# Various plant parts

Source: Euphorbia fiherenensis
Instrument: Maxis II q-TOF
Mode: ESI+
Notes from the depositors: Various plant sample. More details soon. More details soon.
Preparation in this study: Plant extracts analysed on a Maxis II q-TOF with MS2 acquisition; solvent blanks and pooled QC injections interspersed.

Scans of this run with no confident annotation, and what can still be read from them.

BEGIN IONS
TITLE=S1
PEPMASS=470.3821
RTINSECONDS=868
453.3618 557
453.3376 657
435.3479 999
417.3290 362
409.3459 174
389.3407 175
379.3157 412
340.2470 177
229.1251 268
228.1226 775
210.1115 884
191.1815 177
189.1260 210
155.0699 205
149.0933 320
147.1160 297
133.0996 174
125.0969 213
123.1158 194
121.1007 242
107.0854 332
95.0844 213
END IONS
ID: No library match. Formula: undetermined. Mass differences fit H2O + NH3 to 435.3479, C3H9NO2 to 379.3157.

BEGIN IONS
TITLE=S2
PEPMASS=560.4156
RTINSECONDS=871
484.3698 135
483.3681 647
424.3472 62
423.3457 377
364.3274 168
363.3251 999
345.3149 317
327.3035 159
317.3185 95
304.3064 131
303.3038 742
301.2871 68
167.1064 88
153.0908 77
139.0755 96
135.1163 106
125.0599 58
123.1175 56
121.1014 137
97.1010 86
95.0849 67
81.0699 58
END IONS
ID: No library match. Formula: undetermined. Small ions: 97.1010 C7H13+.

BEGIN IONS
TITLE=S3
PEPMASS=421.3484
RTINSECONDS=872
421.3486 999 precursor
404.3461 40
403.3512 257
402.3410 49
283.2418 34 C21H31+
243.1772 25
229.1912 35
218.2010 25
217.1951 102 C16H25+
217.1592 59 C15H21O+
215.1775 86 C16H23+
205.1570 48 C14H21O+
203.1794 34
203.1409 33 C14H19O+
191.1787 50
191.1452 25
189.1612 25
161.1361 24
157.1017 46 C12H13+
139.0750 62
121.1019 35
109.1022 34 C8H13+
END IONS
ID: Ion formula probably C30H45O+. A better scan would help confirm this.

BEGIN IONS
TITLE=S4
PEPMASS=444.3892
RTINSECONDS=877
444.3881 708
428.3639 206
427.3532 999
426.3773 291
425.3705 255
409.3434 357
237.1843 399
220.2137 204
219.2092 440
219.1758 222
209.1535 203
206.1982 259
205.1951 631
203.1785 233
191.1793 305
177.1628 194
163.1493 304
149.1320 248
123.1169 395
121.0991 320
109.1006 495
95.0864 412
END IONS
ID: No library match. Formula: undetermined. Mass differences fit H2O to 426.3773. Small ions: 95.0864 C7H11+.

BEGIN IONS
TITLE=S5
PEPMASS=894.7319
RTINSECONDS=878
457.3815 36
456.3819 177 C30H50NO2+
440.3592 172
439.3547 999 C30H47O2+
422.3521 144
421.3459 742 C30H45O+
411.3577 26
403.3402 26
311.2351 23
297.2205 42 C21H29O+
257.2250 23
233.1911 58 C16H25O+
177.1647 31
127.1143 22
111.1153 25
109.1028 39
97.1053 22
END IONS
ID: Ion formula probably C60H96NO4+. This ion alone may not settle the call.

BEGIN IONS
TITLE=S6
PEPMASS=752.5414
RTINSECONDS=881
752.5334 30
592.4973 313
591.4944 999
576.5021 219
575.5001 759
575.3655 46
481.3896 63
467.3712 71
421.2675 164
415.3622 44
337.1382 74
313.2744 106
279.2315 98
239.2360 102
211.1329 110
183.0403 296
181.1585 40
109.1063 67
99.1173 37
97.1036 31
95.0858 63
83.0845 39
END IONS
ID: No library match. Tentative formulas, best first: C39H79NO10P+ (score 0.17, explains 97%).

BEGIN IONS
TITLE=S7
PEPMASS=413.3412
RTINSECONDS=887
413.3406 999 precursor
398.3512 55
397.3487 87
395.3559 23
395.3316 27 C28H43O+
394.3586 47
385.3466 16 C27H45O+
384.3373 29
381.3135 15 C27H41O+
337.2844 10 C25H37+
231.2045 10
205.1964 22 C15H25+
193.1242 23 C12H17O2+
163.1445 11
149.1323 15
147.1148 10 C11H15+
133.1029 12
123.1177 14
121.1015 9
111.1181 13 C8H15+
109.1006 21 C8H13+
95.0839 15 C7H11+
END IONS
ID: Ion formula probably C28H45O2+.
Chance of each structure for C28H44O2 [M+H]+: 1alpha-hydroxyvitamin D2, C=C1C(=CC=C2CCCC3(C)C2CCC3C(C)C=CC(C)C(C)C)CC(O)CC1O, p=0.30; 25-hydroxyvitamin D2, C=C1CCC(O)CC1=CC=C1CCCC2(C)C1CCC2C(C)C=CC(C)C(C)(C)O, p=0.07; zymosterol intermediate 1b, CC(C)=CCCC(C)C1CCC2C3=C(CCC21C)C1(C)CCC(O)C(C=O)C1CC3, p=0.04; none of these, p=0.59

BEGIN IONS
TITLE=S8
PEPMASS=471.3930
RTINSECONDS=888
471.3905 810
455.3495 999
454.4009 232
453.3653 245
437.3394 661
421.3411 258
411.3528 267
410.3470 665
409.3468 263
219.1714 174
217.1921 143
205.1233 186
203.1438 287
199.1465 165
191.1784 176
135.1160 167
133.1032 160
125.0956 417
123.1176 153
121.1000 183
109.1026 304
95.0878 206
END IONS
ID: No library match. Formula: undetermined. Small ions: 109.1026 C8H13+.
